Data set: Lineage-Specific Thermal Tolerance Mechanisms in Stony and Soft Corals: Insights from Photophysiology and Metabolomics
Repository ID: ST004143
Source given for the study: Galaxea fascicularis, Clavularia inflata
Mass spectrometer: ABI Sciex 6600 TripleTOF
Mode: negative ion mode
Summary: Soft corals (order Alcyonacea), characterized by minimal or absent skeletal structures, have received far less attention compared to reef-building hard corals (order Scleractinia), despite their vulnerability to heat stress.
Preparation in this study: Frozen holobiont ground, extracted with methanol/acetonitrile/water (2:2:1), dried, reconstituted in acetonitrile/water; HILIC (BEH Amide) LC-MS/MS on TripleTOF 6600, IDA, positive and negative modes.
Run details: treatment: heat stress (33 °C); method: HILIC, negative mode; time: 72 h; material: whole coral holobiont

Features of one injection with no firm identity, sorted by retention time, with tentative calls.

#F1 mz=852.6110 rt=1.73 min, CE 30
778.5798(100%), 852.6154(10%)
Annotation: Ion formula C48H87NO9P-; adduct and structure open. A better scan would help confirm this.

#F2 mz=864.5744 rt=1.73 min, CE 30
327.2310(2%), 778.5792(15%) = C45H81NO7P- (C3H2O3 lost), 782.6032(10%), 790.5347(100%) = C45H77NO8P- (C3H6O2 lost), 790.6224(6%), 804.5930(9%), 837.5347(5%), 852.6100(6%)
Annotation: Probably PC 38:6, C46H80NO8P, as [M+CH3COO]-.

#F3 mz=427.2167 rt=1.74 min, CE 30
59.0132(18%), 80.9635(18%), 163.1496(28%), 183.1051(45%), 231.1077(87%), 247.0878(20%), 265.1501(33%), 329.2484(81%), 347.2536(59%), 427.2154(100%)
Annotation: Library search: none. Formula: undetermined. Low-mass fragments fit 163.1496 C12H19-, 59.0132 C2H3O2-.

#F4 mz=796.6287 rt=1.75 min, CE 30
119.0368(1%) = C7H5NO-•, 179.0530(1%), 616.5567(2%) = C44H72O-•, 616.5739(3%), 634.5708(3%) = C44H74O2-•, 796.6317(100%) = C46H86NO9- precursor
Annotation: C46H86NO9-; most likely C46H87NO9 as [M-H]-. No structure assigned. Class: Sphingolipids. A better scan would help confirm this.

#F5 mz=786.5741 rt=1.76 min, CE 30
546.4658(3%), 723.5165(4%), 726.5519(100%) = C41H76NO9- (C2H4O2 lost)
Annotation: Probably HexCer 36:2;O3, C42H79NO9, as [M+HCOO]-.

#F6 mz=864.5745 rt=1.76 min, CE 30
327.2310(5%), 722.5121(2%), 790.5385(100%) = C45H77NO8P- (C3H6O2 lost), 790.6499(2%), 804.5785(6%), 837.5530(6%), 864.5670(5%) = C48H83NO10P- precursor
Annotation: Probably PC 38:6, C46H80NO8P, as [M+CH3COO]-.

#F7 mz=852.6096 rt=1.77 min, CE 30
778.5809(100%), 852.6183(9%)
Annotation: Ion formula C48H87NO9P-; adduct and structure open. A better scan would help confirm this.

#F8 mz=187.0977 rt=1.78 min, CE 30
41.0043(5%) = C2HO- (C7H14O3 lost), 43.0185(10%) = C2H3O- (C7H12O3 lost), 59.0163(5%), 69.0343(12%) = C4H5O- (C5H10O3 lost), 71.0138(25%) = C3H3O2- (C6H12O2 lost), 87.0072(9%), 95.0512(10%) = C6H7O- (C3H8O3 lost), 97.0308(14%), 97.0653(5%) = C6H9O- (C3H6O3 lost), 99.0076(100%) = C4H3O3- (C5H12O lost)
Annotation: C9H15O4-; most likely C9H16O4 as [M-H]-. No structure assigned.

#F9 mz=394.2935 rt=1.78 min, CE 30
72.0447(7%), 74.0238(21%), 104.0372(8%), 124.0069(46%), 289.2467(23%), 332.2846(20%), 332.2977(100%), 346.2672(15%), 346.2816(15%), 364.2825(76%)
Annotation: Ion formula probably C23H40NO4-. A better scan would help confirm this.

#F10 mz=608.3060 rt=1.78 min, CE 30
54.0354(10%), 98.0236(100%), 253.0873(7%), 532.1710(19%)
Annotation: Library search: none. Formula candidates: C31H46NO11- (score 0.26, explains 76%). Low-mass fragments fit 54.0354 C3H4N-.

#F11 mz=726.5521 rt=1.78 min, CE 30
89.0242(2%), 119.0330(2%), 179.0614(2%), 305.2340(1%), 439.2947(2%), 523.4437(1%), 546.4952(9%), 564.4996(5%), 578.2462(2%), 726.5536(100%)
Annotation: Ion formula C41H76NO9-; adduct and structure open. A better scan would help confirm this.

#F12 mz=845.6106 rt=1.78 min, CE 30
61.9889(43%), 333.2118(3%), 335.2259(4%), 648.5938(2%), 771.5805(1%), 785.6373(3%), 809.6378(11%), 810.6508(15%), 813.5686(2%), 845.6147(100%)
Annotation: Ion formula probably C46H87NO10P-. What was isolated is the M+1 isotope of that ion.

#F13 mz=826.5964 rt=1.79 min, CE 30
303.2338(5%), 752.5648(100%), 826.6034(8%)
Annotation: Ion formula C46H85NO9P-; adduct and structure open.

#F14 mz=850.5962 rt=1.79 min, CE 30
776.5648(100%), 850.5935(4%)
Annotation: Ion formula C48H85NO9P-; adduct and structure open. A better scan would help confirm this.

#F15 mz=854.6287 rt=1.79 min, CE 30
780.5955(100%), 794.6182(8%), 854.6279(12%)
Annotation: Ion formula C48H89NO9P-; adduct and structure open.

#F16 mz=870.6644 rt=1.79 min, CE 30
780.6008(3%), 810.6486(100%) = C47H88NO9- (C2H4O2 lost)
Annotation: Probably HexCer 41:2;O3, C47H89NO9, as [M+CH3COO]-.

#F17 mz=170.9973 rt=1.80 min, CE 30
59.0131(5%) = C2H3O2- (CH4O4S lost), 96.9599(100%) = HO4S- (C3H6O2 lost), 109.0317(4%), 170.9988(11%) = C3H7O6S- precursor
Annotation: Ion formula probably C3H7O6S-. The spectrum may be mixed.

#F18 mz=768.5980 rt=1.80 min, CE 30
179.0509(1%) = C13H7O-, 273.1837(1%), 277.2262(4%), 305.2396(2%), 565.5023(3%), 588.5255(14%) = C42H68O-•, 588.5439(3%), 606.5440(5%) = C38H72NO4- (C6H10O5 lost), 694.5206(6%), 768.6018(100%) = C44H82NO9- precursor
Annotation: C44H82NO9-; most likely C44H83NO9 as [M-H]-. No structure assigned.

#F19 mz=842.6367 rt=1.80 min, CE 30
768.5589(2%), 782.6157(100%) = C45H84NO9- (C2H4O2 lost)
Annotation: Ion formula probably C47H88NO11-.

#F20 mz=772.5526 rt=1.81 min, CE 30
712.5395(100%) = C40H74NO9- (C2H4O2 lost), 712.5828(4%), 726.5305(3%), 726.5631(8%)
Annotation: Ion formula probably C42H78NO11-.

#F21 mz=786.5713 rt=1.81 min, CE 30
564.4999(3%), 723.5096(5%) = C41H71O10- (C2H9NO lost), 726.5520(100%) = C41H76NO9- (C2H4O2 lost), 726.6890(2%)
Annotation: Probably HexCer 36:2;O3, C42H79NO9, as [M+HCOO]-.

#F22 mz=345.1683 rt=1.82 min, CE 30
59.0147(31%) = C2H3O2-, 93.0342(7%) = C6H5O-, 145.0640(12%) = C8H10NaO-, 147.0461(31%) = C9H7O2- (C9H19NaO3 lost), 165.0555(100%) = C9H9O3- (C9H17NaO2 lost), 201.0288(22%), 207.0368(19%), 211.0000(8%), 269.0693(6%), 283.2731(4%)
Annotation: Ion formula probably C18H26NaO5-. This ion alone may not settle the call. The spectrum may be mixed.

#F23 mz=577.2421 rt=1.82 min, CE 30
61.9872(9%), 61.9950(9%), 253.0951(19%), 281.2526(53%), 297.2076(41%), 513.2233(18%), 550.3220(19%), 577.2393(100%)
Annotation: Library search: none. Formula candidates: C29H36F3N4O3S- (score 0.09, explains 87%).

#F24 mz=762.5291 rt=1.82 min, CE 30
89.0231(1%), 546.4868(3%) = C35H64NO3-, 607.1949(2%), 726.5555(36%) = C41H76NO9- (HCl lost), 726.6312(1%), 762.5353(100%) = C41H77ClNO9- precursor
Annotation: Probably HexCer 35:2;O3, C41H77NO9, as [M+Cl]-. This ion alone may not settle the call.

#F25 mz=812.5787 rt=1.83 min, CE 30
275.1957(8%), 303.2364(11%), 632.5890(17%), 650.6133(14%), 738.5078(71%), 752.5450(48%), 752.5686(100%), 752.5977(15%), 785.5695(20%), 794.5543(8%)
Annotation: Ion formula probably C45H83NO9P-. The spectrum may be mixed.

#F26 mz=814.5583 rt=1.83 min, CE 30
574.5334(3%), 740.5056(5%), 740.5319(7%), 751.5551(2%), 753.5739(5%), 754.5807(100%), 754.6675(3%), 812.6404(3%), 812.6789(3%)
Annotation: Ion formula probably C44H81NO10P-.

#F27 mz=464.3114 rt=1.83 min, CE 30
61.9922(1%), 78.9597(3%) = O3P-, 140.0119(6%) = C2H7NO4P-, 161.0396(3%), 196.0383(7%) = C5H11NO5P-, 228.2031(2%), 267.2761(4%), 284.2671(5%), 464.3126(100%) = C23H47NO6P- precursor
Annotation: Tentatively the lipid LPE O-18:1 (C23H48NO6P, [M-H]-). A better scan would help confirm this.

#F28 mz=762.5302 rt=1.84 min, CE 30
726.5479(63%) = C41H76NO9- (HCl lost), 762.5311(100%) = C41H77ClNO9- precursor
Annotation: Probably HexCer 35:2;O3, C41H77NO9, as [M+Cl]-. This ion alone may not settle the call.

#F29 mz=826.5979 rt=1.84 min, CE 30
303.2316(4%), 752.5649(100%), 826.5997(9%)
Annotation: Ion formula C46H85NO9P-; adduct and structure open.

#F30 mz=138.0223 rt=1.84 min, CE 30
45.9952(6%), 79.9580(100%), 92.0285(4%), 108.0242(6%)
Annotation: Tentatively Homotaurine, NCCCS(=O)(=O)O (C3H9NO3S, [M-H]-).
Candidates for C3H9NO3S [M-H]-, with the chance of each: Homotaurine, NCCCS(=O)(=O)O, p=0.52 | N-Methyltaurine, CNCCS(=O)(=O)O, p=0.09 | not listed, p=0.39
